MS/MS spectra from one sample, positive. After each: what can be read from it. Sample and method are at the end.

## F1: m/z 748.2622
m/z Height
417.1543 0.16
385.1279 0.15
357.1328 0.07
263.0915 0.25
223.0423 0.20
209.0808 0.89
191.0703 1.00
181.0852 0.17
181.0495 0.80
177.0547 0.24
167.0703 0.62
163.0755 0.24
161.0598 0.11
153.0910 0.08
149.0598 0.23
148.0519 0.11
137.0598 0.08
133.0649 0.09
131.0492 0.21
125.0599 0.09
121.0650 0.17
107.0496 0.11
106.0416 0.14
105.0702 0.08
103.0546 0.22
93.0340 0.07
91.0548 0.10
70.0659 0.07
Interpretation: By mass alone: 125.0599 C7H9O2+, 121.0650 C8H9O+, 107.0496 C7H7O+, 105.0702 C8H9+, 103.0546 C8H7+, 93.0340 C6H5O+, 91.0548 C7H7+. No confident formula. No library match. Energy setting: 27.5.

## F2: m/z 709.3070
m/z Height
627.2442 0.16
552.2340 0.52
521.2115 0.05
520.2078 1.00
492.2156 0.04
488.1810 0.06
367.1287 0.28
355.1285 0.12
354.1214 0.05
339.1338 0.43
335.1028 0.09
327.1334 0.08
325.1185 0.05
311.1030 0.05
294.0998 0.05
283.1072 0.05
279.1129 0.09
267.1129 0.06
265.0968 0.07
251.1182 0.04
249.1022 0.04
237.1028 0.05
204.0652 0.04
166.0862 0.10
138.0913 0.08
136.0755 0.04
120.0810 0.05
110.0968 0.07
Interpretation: By mass alone: 138.0913 C8H12NO+, 110.0968 C7H12N+. No confident formula. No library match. Energy setting: 27.5.

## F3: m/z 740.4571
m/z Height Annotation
543.3679 0.87 C33H51O6+
335.2578 0.97 C21H35O3+
283.1537 1.00 C15H23O5+
261.2213 0.08 C18H29O+
227.1276 0.82 C12H19O4+
181.1221 0.12 C11H17O2+
163.1117 0.69 C11H15O+
145.1011 0.34 C11H13+
135.1168 0.59 C10H15+
133.1012 0.07 C10H13+
121.1013 0.23 C9H13+
119.0858 0.15 C9H11+
117.0702 0.11 C9H9+
109.1015 0.13 C8H13+
107.0859 0.44 C8H11+
107.0495 0.09 C7H7O+
105.0702 0.13 C8H9+
95.0860 0.62 C7H11+
95.0497 0.08 C6H7O+
93.0704 0.62 C7H9+
91.0547 0.17 C7H7+
83.0862 0.12 C6H11+
81.0705 0.46 C6H9+
79.0549 0.43 C6H7+
69.0706 0.13 C5H9+
67.0550 0.46 C5H7+
57.0343 0.09 C3H5O+
55.0551 0.15 C4H7+
Interpretation: Best ion formula, uncertain: C39H66NO12+. Energy setting: 27.5.

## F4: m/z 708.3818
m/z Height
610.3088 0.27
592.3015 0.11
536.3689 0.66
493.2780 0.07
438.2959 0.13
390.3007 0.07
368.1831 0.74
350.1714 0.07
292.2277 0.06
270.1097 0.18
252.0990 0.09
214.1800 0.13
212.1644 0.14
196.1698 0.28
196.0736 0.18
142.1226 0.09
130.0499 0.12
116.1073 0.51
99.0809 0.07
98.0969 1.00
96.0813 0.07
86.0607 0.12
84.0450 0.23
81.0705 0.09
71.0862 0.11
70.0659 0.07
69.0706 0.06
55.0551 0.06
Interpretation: By mass alone: 142.1226 C8H16NO+, 130.0499 C5H8NO3+, 116.1073 C6H14NO+, 99.0809 C6H11O+, 98.0969 C6H12N+, 96.0813 C6H10N+, 81.0705 C6H9+. No confident formula. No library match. Energy setting: 27.5.

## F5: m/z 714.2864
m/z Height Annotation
682.2604 1.00 C34H40N3O12+ loss of CH4O
650.2348 0.12 C33H36N3O11+ loss of C2H8O2
520.2090 0.19 C28H30N3O7+
506.1924 0.18 C27H28N3O7+
488.1819 0.29 C27H26N3O6+
367.1288 0.41 C20H19N2O5+
355.1289 0.17 C19H19N2O5+
353.1130 0.15 C19H17N2O5+
339.1339 0.55 C19H19N2O4+
335.1026 0.22 C19H15N2O4+
327.1339 0.07 C18H19N2O4+
289.0971 0.13 C18H13N2O2+
283.1078 0.08 C16H15N2O3+
279.1136 0.18 C17H15N2O2+
267.1128 0.08 C16H15N2O2+
265.0972 0.15 C16H13N2O2+
263.1186 0.08 C17H15N2O+
253.0971 0.07 C15H13N2O2+
251.1182 0.10 C16H15N2O+
249.1022 0.08 C16H13N2O+
237.1024 0.11 C15H13N2O+
166.0864 0.21 C9H12NO2+
150.0914 0.07 C9H12NO+
138.0914 0.09 C8H12NO+
136.0757 0.13 C8H10NO+
122.0603 0.07 C7H8NO+
120.0810 0.07 C8H10N+
108.0811 0.08 C7H10N+
Interpretation: Ion C35H44N3O13+, likely [M+H]+ of C35H43N3O13; structure open. Energy setting: 27.5.

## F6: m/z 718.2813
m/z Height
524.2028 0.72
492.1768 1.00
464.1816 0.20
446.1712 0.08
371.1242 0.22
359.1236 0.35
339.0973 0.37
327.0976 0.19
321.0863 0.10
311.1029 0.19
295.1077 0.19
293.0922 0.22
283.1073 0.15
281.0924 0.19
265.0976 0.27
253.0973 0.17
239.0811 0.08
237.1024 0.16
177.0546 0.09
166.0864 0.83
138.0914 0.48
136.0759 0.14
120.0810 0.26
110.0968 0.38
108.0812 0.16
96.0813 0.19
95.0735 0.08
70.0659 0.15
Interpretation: By mass alone: 138.0914 C8H12NO+, 136.0759 C8H10NO+, 120.0810 C8H10N+, 110.0968 C7H12N+, 108.0812 C7H10N+, 96.0813 C6H10N+. Commonly read as 120.0810 (phenylalanine immonium), though other structures fit. No confident formula. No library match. Energy setting: 27.5.

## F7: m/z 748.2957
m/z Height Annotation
522.2134 0.09 C29H32NO8+
520.1973 0.19 C29H30NO8+
235.0965 0.13 C13H15O4+
233.0805 0.11 C13H13O4+
209.0806 0.20 C11H13O4+
191.0702 0.14 C11H11O3+
187.0754 0.21 C12H11O2+
177.0546 0.30 C10H9O3+
175.0754 0.34 C11H11O2+
173.0597 0.10 C11H9O2+
167.0703 1.00 C9H11O3+
163.0755 0.09 C10H11O2+
161.0599 0.10 C10H9O2+
160.0520 0.11 C10H8O2+•
149.0599 0.11 C9H9O2+
145.0649 0.15 C10H9O+
145.0283 0.15 C9H5O2+
137.0597 0.33 C8H9O2+
131.0493 0.13 C9H7O+
121.0650 0.45 C8H9O+
115.0546 0.12 C9H7+
107.0496 0.17 C7H7O+
103.0547 0.11 C8H7+
93.0704 0.08 C7H9+
91.0548 0.14 C7H7+
86.0970 0.09
81.0341 0.27 C5H5O+
70.0659 0.12
Interpretation: Best ion formula, uncertain: C40H46NO13+. Energy setting: 27.5.

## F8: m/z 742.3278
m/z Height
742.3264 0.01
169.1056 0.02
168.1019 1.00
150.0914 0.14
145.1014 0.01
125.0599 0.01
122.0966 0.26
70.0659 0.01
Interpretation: Tentative formulas, best first: C35H52NO16+ (90% of fragment height). If right, neutral C35H48O16, [M+NH4]+. Under C35H52NO16+: main product ions: 168.1019 C9H14NO2+, 150.0914 C9H12NO+. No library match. Energy setting: 27.5.

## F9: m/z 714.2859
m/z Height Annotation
682.2596 1.00 C34H40N3O12+ loss of CH4O
650.2340 0.17 C33H36N3O11+ loss of C2H8O2
520.2078 0.37 C28H30N3O7+
506.1920 0.19 C27H28N3O7+
488.1815 0.35 C27H26N3O6+
367.1285 0.50 C20H19N2O5+
355.1287 0.22 C19H19N2O5+
353.1127 0.12 C19H17N2O5+
339.1336 0.58 C19H19N2O4+
335.1024 0.23 C19H15N2O4+
327.1332 0.07
311.1028 0.08 C17H15N2O4+
293.0924 0.07 C17H13N2O3+
289.0969 0.14 C18H13N2O2+
283.1079 0.09 C16H15N2O3+
279.1133 0.19 C17H15N2O2+
267.1128 0.09 C16H15N2O2+
265.0971 0.16 C16H13N2O2+
253.0969 0.08 C15H13N2O2+
251.1178 0.11 C16H15N2O+
249.1023 0.10 C16H13N2O+
237.1019 0.12 C15H13N2O+
166.0862 0.22 C9H12NO2+
150.0913 0.08 C9H12NO+
138.0913 0.09 C8H12NO+
136.0758 0.10 C8H10NO+
122.0602 0.07 C7H8NO+
120.0811 0.08 C8H10N+
Interpretation: Ion C35H44N3O13+, likely [M+H]+ of C35H43N3O13; structure open. Energy setting: 27.5.

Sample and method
Organism listed for the study: Portulaca oleracea
Instrument: Q Exactive
Dataset: Reference metabolome of Portulaca oleracea, several tissues, redundant spectra removed
